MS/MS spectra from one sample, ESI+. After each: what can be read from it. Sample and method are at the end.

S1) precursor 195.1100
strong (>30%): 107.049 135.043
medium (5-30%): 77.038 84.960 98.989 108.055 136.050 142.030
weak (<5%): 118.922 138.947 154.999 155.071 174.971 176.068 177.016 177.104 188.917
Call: No annotation. Retention 3.7 min.

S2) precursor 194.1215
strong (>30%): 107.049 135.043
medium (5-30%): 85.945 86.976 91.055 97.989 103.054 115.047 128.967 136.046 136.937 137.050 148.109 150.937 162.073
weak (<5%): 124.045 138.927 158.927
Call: Not annotated. Retention 4.2 min.

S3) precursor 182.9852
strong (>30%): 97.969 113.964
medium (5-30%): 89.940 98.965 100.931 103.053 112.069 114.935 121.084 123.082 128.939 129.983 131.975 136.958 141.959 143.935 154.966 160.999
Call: Likely inorganic or metal-containing ion. Confidence 0.65. Retention 1.6 min.

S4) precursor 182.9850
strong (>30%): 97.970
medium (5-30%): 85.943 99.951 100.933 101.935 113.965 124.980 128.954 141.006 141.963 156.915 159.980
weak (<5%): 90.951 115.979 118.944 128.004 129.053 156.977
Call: Likely inorganic or metal-containing ion. Confidence 0.65. Retention 2.0 min.

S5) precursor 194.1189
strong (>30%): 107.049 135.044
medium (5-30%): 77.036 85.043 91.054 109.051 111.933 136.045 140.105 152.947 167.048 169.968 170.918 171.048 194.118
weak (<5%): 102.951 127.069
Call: The ion is C11H16NO2+. A better scan would help confirm this. Confidence 0.98. Retention 3.6 min.
Peak assignments: 91.054 = C7H7+ | 107.049 = C7H7O+ (C4H9NO lost) | 135.044 = C8H7O2+ (C3H9N lost) | 194.118 = precursor

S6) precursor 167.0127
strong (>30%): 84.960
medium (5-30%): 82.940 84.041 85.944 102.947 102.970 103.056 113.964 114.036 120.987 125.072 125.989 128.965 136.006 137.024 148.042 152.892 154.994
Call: Likely inorganic or metal-containing ion. A better scan would help confirm this. Confidence 0.78. Retention 2.6 min.

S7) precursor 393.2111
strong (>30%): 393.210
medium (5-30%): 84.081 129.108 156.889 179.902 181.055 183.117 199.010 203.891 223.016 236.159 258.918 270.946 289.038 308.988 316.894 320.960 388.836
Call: Small ions: 84.081 C5H10N+. Commonly read as 84.081 (lysine or pipecolate immonium), though other structures fit. Retention 2.5 min.

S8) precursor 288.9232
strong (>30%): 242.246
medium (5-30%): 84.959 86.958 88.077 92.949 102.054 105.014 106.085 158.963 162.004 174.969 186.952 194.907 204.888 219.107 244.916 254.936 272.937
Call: Mass differences fit H2S to 254.936. Retention 4.5 min.

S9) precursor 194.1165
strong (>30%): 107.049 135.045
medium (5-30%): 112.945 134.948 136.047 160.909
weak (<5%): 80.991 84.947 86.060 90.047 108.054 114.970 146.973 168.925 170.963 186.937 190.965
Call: The ion is C11H16NO2+. A better scan would help confirm this. Confidence 0.97. Retention 2.2 min.
Peak assignments: 107.049 = C7H7O+ (C4H9NO lost) | 135.045 = C8H7O2+ (C3H9N lost)

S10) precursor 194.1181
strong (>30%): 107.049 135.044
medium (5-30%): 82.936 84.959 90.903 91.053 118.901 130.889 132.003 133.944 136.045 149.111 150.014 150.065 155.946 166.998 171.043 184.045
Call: The ion is C11H16NO2+. A better scan would help confirm this. Confidence 0.97. Retention 2.8 min.
Peak assignments: 91.053 = C7H7+ | 107.049 = C7H7O+ (C4H9NO lost) | 135.044 = C8H7O2+ (C3H9N lost)
Chance of each structure: (4-carboxyphenyl)methyl-trimethylazanium, C[N+](C)(C)Cc1ccc(C(=O)O)cc1 as [M]+ 13% | 2-phenyl-2-(trimethylazaniumyl)acetate, C[N+](C)(C)C(C(=O)[O-])c1ccccc1 as [M+H]+ 3% | C[N+](C)(C)CC(=O)c1ccc(O)cc1 as [M]+ (in silico) 3% | none of these 81%

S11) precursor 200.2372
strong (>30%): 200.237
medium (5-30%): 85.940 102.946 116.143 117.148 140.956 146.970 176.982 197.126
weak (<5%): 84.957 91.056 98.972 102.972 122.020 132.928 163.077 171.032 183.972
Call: Ion formula probably C13H30N+. Retention 3.8 min.

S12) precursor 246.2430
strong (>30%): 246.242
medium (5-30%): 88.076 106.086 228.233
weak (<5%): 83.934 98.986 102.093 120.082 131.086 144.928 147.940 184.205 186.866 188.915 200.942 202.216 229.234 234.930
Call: The ion is C14H32NO2+. A better scan would help confirm this. Confidence 0.97. Retention 3.6 min.
Peak assignments: 88.076 = C4H10NO+ | 106.086 = C4H12NO2+ | 184.205 = C12H26N+ (C2H6O2 lost) | 202.216 = C12H28NO+ (C2H4O lost) | 228.233 = C14H30NO+ (H2O lost) | 246.242 = precursor
Chance of each structure for C14H28O2 [M+NH4]+: Myristic acid, CCCCCCCCCCCCCC(=O)O 30% | none of these 70%

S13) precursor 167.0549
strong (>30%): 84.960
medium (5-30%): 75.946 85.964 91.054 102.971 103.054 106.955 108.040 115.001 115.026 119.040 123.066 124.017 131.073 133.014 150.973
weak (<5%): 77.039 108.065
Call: Ion formula probably C5H11O6+. A better scan would help confirm this. Much of the strong signal is not assigned to this ion. Retention 2.9 min.

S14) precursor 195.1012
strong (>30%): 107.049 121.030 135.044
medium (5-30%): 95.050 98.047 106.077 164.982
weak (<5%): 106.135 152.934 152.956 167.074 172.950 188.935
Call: Ion formula probably C11H15O3+. Confidence 0.77. Retention 5.4 min.
Peak assignments: 95.050 = C6H7O+ | 106.077 = C8H10+• | 107.049 = C7H7O+ (C4H8O2 lost) | 135.044 = C8H7O2+ (C3H8O lost)

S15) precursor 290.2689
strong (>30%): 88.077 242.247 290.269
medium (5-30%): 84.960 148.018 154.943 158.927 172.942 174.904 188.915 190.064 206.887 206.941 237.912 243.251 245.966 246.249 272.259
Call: Ion formula probably C16H36NO3+. Confidence 0.90. Retention 4.4 min.
Peak assignments: 242.247 = C15H32NO+ (CH4O2 lost) | 272.259 = C16H34NO2+ (H2O lost) | 290.269 = precursor

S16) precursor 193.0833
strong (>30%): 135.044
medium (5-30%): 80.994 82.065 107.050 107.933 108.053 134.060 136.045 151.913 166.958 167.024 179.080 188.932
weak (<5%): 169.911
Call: Ion formula probably C9H14NaO3+. A better scan would help confirm this. Retention 2.6 min.

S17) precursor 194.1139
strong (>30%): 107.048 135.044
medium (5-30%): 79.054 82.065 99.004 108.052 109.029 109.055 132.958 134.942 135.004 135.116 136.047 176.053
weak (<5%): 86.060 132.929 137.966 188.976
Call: Small ions: 82.065 C5H8N+. Retention 3.2 min.

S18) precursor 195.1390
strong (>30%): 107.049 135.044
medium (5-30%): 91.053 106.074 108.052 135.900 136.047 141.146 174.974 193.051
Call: Ion formula probably C12H19O2+. A better scan would help confirm this. Much of the strong signal is not assigned to this ion. Retention 4.6 min.

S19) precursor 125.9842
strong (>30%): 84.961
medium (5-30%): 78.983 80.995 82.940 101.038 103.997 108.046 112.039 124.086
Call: Unassigned. Retention 1.5 min.

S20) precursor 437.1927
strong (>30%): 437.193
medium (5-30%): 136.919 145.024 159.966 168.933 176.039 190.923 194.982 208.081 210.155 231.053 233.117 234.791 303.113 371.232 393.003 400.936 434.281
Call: Ion formula probably C24H30NaO6+. A better scan would help confirm this. Retention 5.4 min.

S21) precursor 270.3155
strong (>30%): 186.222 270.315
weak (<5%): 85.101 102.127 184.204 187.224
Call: The ion is C18H40N+. A better scan would help confirm this. Confidence 0.97. Retention 5.4 min.
Peak assignments: 85.101 = C6H13+ | 102.127 = C6H16N+ | 186.222 = C12H28N+ (C6H12 lost) | 270.315 = precursor

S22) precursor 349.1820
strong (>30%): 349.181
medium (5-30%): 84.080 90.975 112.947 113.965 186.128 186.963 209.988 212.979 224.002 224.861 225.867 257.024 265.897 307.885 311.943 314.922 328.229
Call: Ion formula probably C18H23F2N4O+. A better scan would help confirm this. Retention 2.4 min.

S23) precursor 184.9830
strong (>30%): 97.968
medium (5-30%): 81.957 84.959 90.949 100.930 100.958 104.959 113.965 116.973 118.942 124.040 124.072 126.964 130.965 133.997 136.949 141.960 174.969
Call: Likely inorganic or metal-containing ion. Confidence 0.65. Retention 1.4 min.

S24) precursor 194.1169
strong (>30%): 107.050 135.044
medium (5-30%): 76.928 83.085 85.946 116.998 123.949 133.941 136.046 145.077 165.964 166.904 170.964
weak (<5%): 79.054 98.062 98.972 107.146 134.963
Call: The ion is C11H16NO2+. A better scan would help confirm this. Confidence 0.97. Retention 4.9 min.
Peak assignments: 79.054 = C6H7+ | 83.085 = C6H11+ | 107.050 = C7H7O+ (C4H9NO lost) | 135.044 = C8H7O2+ (C3H9N lost)

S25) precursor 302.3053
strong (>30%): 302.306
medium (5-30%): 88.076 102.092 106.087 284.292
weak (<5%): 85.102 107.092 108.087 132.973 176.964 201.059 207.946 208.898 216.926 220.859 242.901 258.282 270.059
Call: Likely formula C18H39NO2 ([M+H]+, ion C18H40NO2+). Retention 5.0 min.

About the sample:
MS platform: maXis
Run type: blank
Method: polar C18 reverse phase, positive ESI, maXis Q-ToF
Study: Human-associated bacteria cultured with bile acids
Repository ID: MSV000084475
